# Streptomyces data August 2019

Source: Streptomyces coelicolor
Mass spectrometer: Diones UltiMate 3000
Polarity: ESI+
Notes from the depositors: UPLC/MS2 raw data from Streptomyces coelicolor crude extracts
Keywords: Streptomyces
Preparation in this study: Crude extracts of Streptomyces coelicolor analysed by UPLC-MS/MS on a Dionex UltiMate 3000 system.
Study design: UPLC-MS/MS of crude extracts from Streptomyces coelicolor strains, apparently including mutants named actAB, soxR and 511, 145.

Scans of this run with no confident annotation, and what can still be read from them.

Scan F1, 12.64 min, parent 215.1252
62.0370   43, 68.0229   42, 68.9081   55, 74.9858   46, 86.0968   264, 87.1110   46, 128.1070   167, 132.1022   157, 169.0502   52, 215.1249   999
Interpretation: Fragments with one fitting formula: 86.0968 C5H12N+, 68.0229 C2H2N3+. Often a marker: 86.0968 (leucine or isoleucine immonium); isomers are possible.

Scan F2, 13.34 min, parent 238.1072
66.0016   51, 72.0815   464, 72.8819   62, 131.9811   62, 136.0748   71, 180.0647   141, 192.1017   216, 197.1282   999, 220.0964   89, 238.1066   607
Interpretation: Ion C12H16NO4+, likely [M+H]+ of C12H15NO4; structure open.

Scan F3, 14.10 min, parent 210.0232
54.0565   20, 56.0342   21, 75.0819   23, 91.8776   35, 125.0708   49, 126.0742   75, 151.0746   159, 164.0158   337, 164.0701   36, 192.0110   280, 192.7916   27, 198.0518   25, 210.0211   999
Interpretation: Best ion formula, uncertain: C9H8NO3S+. This spectrum alone may not be enough to confirm it. (p = 0.68).
Annotated peaks: 210.0211: C9H8NO3S+ precursor; 192.0110: C9H6NO2S+ (loss of H2O); 164.0158: C8H6NOS+ (loss of CH2O2)

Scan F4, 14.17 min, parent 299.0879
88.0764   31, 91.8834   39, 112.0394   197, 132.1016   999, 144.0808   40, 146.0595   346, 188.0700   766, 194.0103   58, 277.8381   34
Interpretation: Ranked ion formulas (unconfirmed): C12H15N2O7+ (90% of fragment height); C13H19N2O2S2+ (90% of fragment height). If right, neutral C12H14N2O7, [M+H]+. If C12H15N2O7+: peaks explained: 188.0700 C11H10NO2+, 146.0595 C9H8NO+, 112.0394 C5H6NO2+.

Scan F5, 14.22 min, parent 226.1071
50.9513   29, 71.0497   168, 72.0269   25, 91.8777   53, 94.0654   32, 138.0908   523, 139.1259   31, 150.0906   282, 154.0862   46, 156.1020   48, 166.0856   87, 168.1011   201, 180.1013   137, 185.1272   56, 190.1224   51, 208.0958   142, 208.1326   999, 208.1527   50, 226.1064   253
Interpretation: Ion C11H16NO4+, likely [M+H]+ of C11H15NO4; structure open. (p = 0.85).
Annotated peaks: 226.1064: C11H16NO4+ precursor; 208.0958: C11H14NO3+ (loss of H2O); 180.1013: C10H14NO2+ (loss of CH2O2); 168.1011: C9H14NO2+ (loss of C2H2O2); 166.0856: C9H12NO2+ (loss of C2H4O2); 156.1020: C8H14NO2+ (loss of C3H2O2); 154.0862: C8H12NO2+ (loss of C3H4O2); 150.0906: C9H12NO+ (loss of C2H4O3); 138.0908: C8H12NO+ (loss of C3H4O3); 71.0497: C4H7O+

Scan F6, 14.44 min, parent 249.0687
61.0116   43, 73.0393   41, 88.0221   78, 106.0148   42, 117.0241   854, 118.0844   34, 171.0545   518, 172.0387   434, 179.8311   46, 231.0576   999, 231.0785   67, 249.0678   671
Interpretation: Ion C12H13N2O2S+, likely [M+H]+ of C12H12N2O2S; structure open. (p = 0.81).
Annotated peaks: 249.0678: C12H13N2O2S+ precursor; 231.0576: C12H11N2OS+ (loss of H2O); 172.0387: C10H6NO2+ (loss of C2H7NS); 171.0545: C10H7N2O+ (loss of C2H6OS); 88.0221: C3H6NS+; 73.0393: C2H5N2O+; 61.0116: C2H5S+

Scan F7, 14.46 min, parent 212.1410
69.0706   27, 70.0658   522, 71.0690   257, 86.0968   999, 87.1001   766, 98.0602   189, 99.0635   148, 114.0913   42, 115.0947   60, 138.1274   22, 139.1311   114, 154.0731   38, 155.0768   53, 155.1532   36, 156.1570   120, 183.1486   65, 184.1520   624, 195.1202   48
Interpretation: Fragments with one fitting formula: 86.0968 C5H12N+, 70.0658 C4H8N+. Often a marker: 86.0968 (leucine or isoleucine immonium), 70.0658 (proline immonium); isomers are possible.

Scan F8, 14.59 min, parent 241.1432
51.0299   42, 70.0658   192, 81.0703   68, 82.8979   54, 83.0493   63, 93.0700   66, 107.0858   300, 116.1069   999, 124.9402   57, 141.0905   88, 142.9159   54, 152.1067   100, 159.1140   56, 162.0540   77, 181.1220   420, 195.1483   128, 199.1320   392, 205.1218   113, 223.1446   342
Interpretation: Losses from the precursor: 2 H2O to 205.1218, C2H2O to 199.1320, C2H4O2 to 181.1220. Fragments with one fitting formula: 107.0858 C8H11+, 93.0700 C7H9+, 81.0703 C6H9+, 70.0658 C4H8N+. Often a marker: 70.0658 (proline immonium); isomers are possible.

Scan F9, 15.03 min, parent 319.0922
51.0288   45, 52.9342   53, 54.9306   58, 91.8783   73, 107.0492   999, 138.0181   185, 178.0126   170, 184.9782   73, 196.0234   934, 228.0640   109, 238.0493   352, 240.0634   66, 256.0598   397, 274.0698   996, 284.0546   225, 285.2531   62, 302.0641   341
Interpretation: Ion C15H15N2O6+, likely [M+H]+ of C15H14N2O6; structure open. (p = 0.87).
Annotated peaks: 302.0641: C15H12NO6+ (loss of NH3); 284.0546: C15H10NO5+ (loss of H2O + NH3); 274.0698: C14H12NO5+ (loss of CH3NO); 256.0598: C14H10NO4+ (loss of CH5NO2); 240.0634: C14H10NO3+ (loss of CH5NO3); 238.0493: C14H8NO3+ (loss of CH7NO3); 228.0640: C13H10NO3+ (loss of C2H5NO3); 196.0234: C8H6NO5+; 138.0181: C6H4NO3+; 107.0492: C7H7O+

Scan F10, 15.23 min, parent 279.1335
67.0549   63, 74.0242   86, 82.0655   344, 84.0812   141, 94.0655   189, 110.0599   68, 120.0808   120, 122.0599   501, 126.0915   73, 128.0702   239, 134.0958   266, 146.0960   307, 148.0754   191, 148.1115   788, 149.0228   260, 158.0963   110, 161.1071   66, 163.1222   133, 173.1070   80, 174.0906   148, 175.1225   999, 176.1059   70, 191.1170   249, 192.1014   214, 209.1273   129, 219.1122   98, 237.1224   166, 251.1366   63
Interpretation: Best ion formula, uncertain: C14H19N2O4+. (p = 0.52).
Annotated peaks: 251.1366: C13H19N2O3+ (loss of CO); 237.1224: C12H17N2O3+ (loss of C2H2O); 219.1122: C12H15N2O2+ (loss of C2H4O2); 209.1273: C11H17N2O2+ (loss of C3H2O2); 192.1014: C11H14NO2+ (loss of C3H5NO2); 191.1170: C11H15N2O+ (loss of C3H4O3); 176.1059: C11H14NO+; 175.1225: C11H15N2+; 174.0906: C11H12NO+; 173.1070: C11H13N2+; 163.1222: C10H15N2+; 161.1071: C10H13N2+; 158.0963: C11H12N+; 149.0228: C8H5O3+; 148.1115: C10H14N+; 148.0754: C9H10NO+; 146.0960: C10H12N+; 134.0958: C9H12N+; 128.0702: C6H10NO2+; 126.0915: C7H12NO+; 122.0599: C7H8NO+; 120.0808: C8H10N+; 110.0599: C6H8NO+; 94.0655: C6H8N+; 84.0812: C5H10N+; 82.0655: C5H8N+; 74.0242: C2H4NO2+; 67.0549: C5H7+

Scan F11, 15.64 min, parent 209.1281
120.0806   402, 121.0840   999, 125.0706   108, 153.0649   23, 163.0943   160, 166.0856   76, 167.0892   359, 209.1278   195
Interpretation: Best ion formula, uncertain: C11H17N2O2+. Much of the strong signal is not assigned to this ion.

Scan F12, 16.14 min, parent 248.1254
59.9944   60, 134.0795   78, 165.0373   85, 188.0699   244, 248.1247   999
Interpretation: Composition C12H19NNaO3+; not identified further. This ion alone may not settle the call.

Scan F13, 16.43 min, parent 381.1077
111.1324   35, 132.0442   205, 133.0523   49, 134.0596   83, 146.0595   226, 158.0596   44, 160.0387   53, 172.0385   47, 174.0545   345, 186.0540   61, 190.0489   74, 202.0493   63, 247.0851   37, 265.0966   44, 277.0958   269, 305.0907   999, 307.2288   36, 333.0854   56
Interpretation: Ion C20H17N2O6+, likely [M+H]+ of C20H16N2O6; structure open. (p = 0.76).
Annotated peaks: 333.0854: C19H13N2O4+ (loss of CH4O2); 305.0907: C18H13N2O3+ (loss of C2H4O3); 277.0958: C17H13N2O2+; 265.0966: C16H13N2O2+; 202.0493: C11H8NO3+; 190.0489: C10H8NO3+; 186.0540: C11H8NO2+; 174.0545: C10H8NO2+; 172.0385: C10H6NO2+; 160.0387: C9H6NO2+; 158.0596: C10H8NO+; 146.0595: C9H8NO+; 134.0596: C8H8NO+; 132.0442: C8H6NO+

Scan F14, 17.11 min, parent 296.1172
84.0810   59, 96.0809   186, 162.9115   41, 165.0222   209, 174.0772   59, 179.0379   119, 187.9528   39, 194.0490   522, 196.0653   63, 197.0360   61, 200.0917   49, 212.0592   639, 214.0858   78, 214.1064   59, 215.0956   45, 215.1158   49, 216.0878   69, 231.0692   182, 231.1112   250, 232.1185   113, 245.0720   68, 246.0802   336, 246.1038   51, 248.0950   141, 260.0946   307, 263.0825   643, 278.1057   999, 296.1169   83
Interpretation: Best ion formula, uncertain: C12H18N5O2S+. (p = 0.81).
Annotated peaks: 296.1169: C12H18N5O2S+ precursor; 278.1057: C12H16N5OS+ (loss of H2O); 260.0946: C12H14N5S+ (loss of 2 H2O); 248.0950: C11H14N5S+ (loss of CH4O2); 246.0802: C11H12N5S+ (loss of CH6O2); 232.1185: C11H14N5O+ (loss of CH4OS); 231.0692: C11H11N4S+ (loss of CH7NO2); 216.0878: C10H10N5O+ (loss of C2H8OS); 215.0956: C8H15N4OS+ (loss of C4H3NO); 212.0592: C7H10N5OS+ (loss of C5H8O); 200.0917: C10H10N5+ (loss of C2H8O2S); 196.0653: C7H10N5S+; 194.0490: C7H8N5S+; 179.0379: C7H7N4S+; 174.0772: C8H8N5+; 165.0222: C6H5N4S+; 96.0809: C6H10N+; 84.0810: C5H10N+

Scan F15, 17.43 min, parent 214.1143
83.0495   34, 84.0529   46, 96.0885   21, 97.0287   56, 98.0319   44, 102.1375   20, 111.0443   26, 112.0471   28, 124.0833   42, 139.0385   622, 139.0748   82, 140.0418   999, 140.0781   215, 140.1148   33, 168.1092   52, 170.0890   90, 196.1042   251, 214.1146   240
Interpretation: Best ion formula, uncertain: C11H17O4+. The selected precursor is its M+1 isotope peak.

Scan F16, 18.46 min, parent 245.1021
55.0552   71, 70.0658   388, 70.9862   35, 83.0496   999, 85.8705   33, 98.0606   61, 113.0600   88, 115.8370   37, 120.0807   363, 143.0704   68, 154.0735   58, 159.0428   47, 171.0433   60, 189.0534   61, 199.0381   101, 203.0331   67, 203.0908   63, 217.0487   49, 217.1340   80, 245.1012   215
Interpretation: Ranked ion formulas (unconfirmed): C12H13N4O2+ (74% of fragment height). Losses from the precursor: C6H10O5 to 83.0496. Fragments with one fitting formula: 120.0807 C8H10N+, 70.0658 C4H8N+, 55.0552 C4H7+. Often a marker: 120.0807 (phenylalanine immonium), 70.0658 (proline immonium); isomers are possible.

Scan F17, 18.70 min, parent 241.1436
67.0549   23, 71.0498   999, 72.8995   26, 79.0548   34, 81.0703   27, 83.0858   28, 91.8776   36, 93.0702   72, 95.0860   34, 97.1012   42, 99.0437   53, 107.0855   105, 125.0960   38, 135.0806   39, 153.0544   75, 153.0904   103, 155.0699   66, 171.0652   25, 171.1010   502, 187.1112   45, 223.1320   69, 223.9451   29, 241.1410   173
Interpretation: Ion C13H21O4+, likely [M+H]+ of C13H20O4; structure open. (p = 0.89).
Annotated peaks: 241.1410: C13H21O4+ precursor; 223.1320: C13H19O3+ (loss of H2O); 187.1112: C13H15O+ (loss of 3 H2O); 171.1010: C9H15O3+ (loss of C4H6O); 155.0699: C8H11O3+ (loss of C5H10O); 153.0904: C9H13O2+ (loss of C4H8O2); 153.0544: C8H9O3+ (loss of C5H12O); 107.0855: C8H11+; 99.0437: C5H7O2+; 97.1012: C7H13+; 93.0702: C7H9+; 71.0498: C4H7O+

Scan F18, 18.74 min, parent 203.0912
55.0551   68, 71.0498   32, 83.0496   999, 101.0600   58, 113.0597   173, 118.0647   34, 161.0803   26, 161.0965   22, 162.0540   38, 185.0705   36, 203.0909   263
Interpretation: Ion C9H15O5+, likely [M+H]+ of C9H14O5; structure open. Class: Carboxylic acids and derivatives. (p = 0.73).
Annotated peaks: 203.0909: C9H15O5+ precursor; 113.0597: C6H9O2+ (loss of C3H6O3); 101.0600: C5H9O2+; 83.0496: C5H7O+; 55.0551: C4H7+
Chance of each structure: 0.14 CC(=O)OCC12COC(C)(OC1)OC2 as [M+H]+; 0.14 [3-(acetyloxymethyl)oxetan-3-yl]methyl acetate, CC(=O)OCC1(COC(C)=O)COC1 as [M+H]+; 0.10 CC(=O)OCC(CO)(CO)COC(C)=O as [M+H-H2O]+; 0.62 something else

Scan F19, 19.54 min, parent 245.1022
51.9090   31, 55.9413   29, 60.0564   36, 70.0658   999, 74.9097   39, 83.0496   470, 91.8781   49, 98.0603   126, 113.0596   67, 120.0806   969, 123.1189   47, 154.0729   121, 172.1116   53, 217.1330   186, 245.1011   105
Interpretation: Ranked ion formulas (unconfirmed): C12H13N4O2+ (70% of fragment height). Losses from the precursor: C6H10O5 to 83.0496. Fragments with one fitting formula: 120.0806 C8H10N+, 70.0658 C4H8N+. Often a marker: 120.0806 (phenylalanine immonium), 70.0658 (proline immonium); isomers are possible.
